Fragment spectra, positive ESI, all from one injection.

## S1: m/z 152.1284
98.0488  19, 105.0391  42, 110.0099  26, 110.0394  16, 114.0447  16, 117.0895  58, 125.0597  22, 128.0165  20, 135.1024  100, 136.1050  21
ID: Ion formula probably C6H18NO3+. Much of the strong signal is not assigned to this ion. RT = 0.9 min

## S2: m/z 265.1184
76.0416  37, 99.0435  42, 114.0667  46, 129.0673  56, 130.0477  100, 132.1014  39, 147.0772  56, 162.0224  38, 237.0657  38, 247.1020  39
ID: Ion formula probably C13H17N2O4+. RT = 0.9 min

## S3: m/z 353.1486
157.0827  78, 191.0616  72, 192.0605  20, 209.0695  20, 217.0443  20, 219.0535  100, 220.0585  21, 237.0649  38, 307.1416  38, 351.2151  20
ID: Neutral losses: CH2O2 to 307.1416. RT = 0.9 min

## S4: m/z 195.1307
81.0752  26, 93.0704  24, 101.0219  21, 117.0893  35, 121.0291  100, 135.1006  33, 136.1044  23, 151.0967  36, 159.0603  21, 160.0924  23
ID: Neutral losses: H2O + NH3 to 160.0924. RT = 1.0 min

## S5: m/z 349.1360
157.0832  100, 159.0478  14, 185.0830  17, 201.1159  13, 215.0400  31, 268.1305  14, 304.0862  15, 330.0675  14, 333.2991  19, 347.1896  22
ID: No confident match or formula. RT = 1.0 min

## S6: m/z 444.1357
81.0368  28, 112.0557  38, 114.0647  39, 127.0512  100 <C5H7N2O2+>, 157.0826  39, 267.1199  42, 268.1040  43 <C10H14N5O4+ (C6H8O6 lost)>, 309.1206  35, 311.2589  31, 312.0659  40 <C8H14N3O10+ (C8H8N2 lost)>
ID: Tentatively Cc1cn(C2CC(N=[N+]=[N-])C(COC3OC(C(=O)O)C(O)C(O)C3O)O2)c(=O)[nH]c1=O or a related isomer (C16H21N5O10, [M+H]+). Confidence 0.51. RT = 1.1 min.
Chance of each structure for C16H21N5O10 [M+H]+: Cc1cn(C2CC(N=[N+]=[N-])C(COC3OC(C(=O)O)C(O)C(O)C3O)O2)c(=O)[nH]c1=O (51%); not listed (49%)

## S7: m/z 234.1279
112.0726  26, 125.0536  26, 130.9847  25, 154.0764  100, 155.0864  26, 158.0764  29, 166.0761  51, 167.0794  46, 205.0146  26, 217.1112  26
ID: Low-mass fragments fit 155.0864 C12H11+. RT = 1.1 min

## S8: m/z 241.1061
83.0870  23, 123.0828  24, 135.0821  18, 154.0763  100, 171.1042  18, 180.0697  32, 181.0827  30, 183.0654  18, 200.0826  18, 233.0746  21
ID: Not annotated. RT = 1.2 min

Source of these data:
Listed for the study as a whole: Homo sapiens, environmental samples
MS platform: maXis
Preparation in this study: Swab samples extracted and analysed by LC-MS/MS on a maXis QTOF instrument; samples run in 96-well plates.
Material: house floor surface
Data set: Amazon skin and environmental samples
Tags: Amazon, skin, environment
